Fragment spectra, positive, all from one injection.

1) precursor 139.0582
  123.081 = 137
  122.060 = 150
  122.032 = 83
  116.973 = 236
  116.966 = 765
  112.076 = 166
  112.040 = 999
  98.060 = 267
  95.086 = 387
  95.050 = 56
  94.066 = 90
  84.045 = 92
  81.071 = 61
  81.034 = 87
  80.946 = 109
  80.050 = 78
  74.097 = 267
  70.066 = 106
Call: Best ion formula, uncertain: C7H8NO2+. The selected precursor is its M+1 isotope peak. Observed at 3.0 min.

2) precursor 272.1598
  256.081 = 123
  238.071 = 351
  226.071 = 114
  192.065 = 131
  185.129 = 235 "C9H17N2O2+"
  164.070 = 64 "C9H10NO2+"
  157.134 = 812 "C8H17N2O+"
  154.050 = 69 "C7H8NO3+"
  142.050 = 128 "C6H8NO3+"
  138.055 = 58 "C7H8NO2+"
  130.050 = 584 "C5H8NO3+"
  114.055 = 397 "C5H8NO2+"
  109.029 = 106 "C6H5O2+"
  102.055 = 90 "C4H8NO2+"
  97.029 = 514 "C5H5O2+"
  86.097 = 999 "C5H12N+"
  84.045 = 275 "C4H6NO+"
  70.066 = 80 "C4H8N+"
Call: C12H22N3O4+; most likely C12H21N3O4 as [M+H]+. No structure assigned. This scan alone may not settle the call. Observed at 3.1 min.
Possible structures for C12H21N3O4 [M+H]+ (probability): Gly-Pro-Val, CC(C)C(NC(=O)C1CCCN1C(=O)CN)C(=O)O 0.47; not listed 0.53

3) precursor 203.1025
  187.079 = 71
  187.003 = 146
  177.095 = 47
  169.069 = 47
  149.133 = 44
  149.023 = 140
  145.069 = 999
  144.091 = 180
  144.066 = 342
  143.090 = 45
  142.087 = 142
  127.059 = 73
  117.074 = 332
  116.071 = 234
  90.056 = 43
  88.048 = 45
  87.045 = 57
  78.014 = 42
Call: Best ion formula, uncertain: C8H15N2O4+. This scan alone may not settle the call. Much of the strong signal is not assigned to this ion. Observed at 3.1 min.

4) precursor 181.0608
  181.061 = 999 "precursor"
  153.102 = 89
  153.066 = 161 "C7H9N2O2+"
  149.035 = 49 "C7H5N2O2+"
  139.098 = 132
  138.055 = 361 "C7H8NO2+"
  125.071 = 69 "C6H9N2O+"
  125.060 = 18 "C7H9O2+"
  124.040 = 20 "C6H6NO2+"
  121.040 = 203 "C6H5N2O+"
  108.045 = 21 "C6H6NO+"
  97.076 = 22 "C5H9N2+"
  96.045 = 69 "C5H6NO+"
  93.070 = 23 "C7H9+"
  84.960 = 42
  79.055 = 20 "C6H7+"
  78.034 = 26 "C5H4N+"
  70.066 = 105
Call: C8H9N2O3+; most likely C8H8N2O3 as [M+H]+. No structure assigned. Observed at 3.8 min.
Possible structures for C8H8N2O3 [M+H]+ (probability): Nicotinuric acid, O=C(O)CNC(=O)c1cccnc1 0.14; not listed 0.86

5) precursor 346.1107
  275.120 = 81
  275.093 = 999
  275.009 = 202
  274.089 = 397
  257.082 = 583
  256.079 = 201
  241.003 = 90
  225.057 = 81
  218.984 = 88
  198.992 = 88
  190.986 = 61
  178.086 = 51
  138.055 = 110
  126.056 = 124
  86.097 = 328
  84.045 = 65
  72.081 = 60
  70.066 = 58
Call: C12H21NNaO9+; most likely C12H21NO9 as [M+Na]+. No structure assigned. Observed at 4.0 min.

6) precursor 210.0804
  205.926 = 42
  194.117 = 43
  193.098 = 32
  187.917 = 32
  183.149 = 324
  175.119 = 36
  169.072 = 39
  155.154 = 109
  154.074 = 59
  152.070 = 50
  138.128 = 245
  120.081 = 101
  114.092 = 159 "C6H12NO+"
  112.051 = 62
  98.061 = 424 "C5H8NO+"
  86.097 = 999 "C5H12N+"
  72.081 = 67 "C4H10N+"
  70.066 = 994 "C4H8N+"
Call: Best ion formula, uncertain: C7H16NO4S+. Observed at 4.1 min.
Possible structures for C7H15NO4S [M+H]+ (probability): 3[N-Morpholino]propane sulfonic acid, O=S(=O)(O)CCCN1CCOCC1 0.18; not listed 0.82

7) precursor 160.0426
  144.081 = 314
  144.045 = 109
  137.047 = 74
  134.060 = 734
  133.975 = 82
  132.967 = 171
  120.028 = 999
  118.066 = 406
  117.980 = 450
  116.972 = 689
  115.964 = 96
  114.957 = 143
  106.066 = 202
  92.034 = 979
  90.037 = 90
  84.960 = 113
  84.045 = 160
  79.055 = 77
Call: Best ion formula, uncertain: C6H10NO2S+. Much of the strong signal is not assigned to this ion. Observed at 4.2 min.

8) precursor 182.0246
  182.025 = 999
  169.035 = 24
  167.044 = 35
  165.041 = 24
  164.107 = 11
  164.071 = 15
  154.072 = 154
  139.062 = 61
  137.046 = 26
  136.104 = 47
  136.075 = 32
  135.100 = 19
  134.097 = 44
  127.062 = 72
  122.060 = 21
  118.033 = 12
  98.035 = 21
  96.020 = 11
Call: Best ion formula, uncertain: C6H9NNaO2S+. Another ion of the same compound would help confirm this. Observed at 4.2 min.

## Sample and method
Source: Streptomyces scabies
Instrument: Q Exactive
Extract: methanol
Genotype: knockout
Medium: OBA
Project: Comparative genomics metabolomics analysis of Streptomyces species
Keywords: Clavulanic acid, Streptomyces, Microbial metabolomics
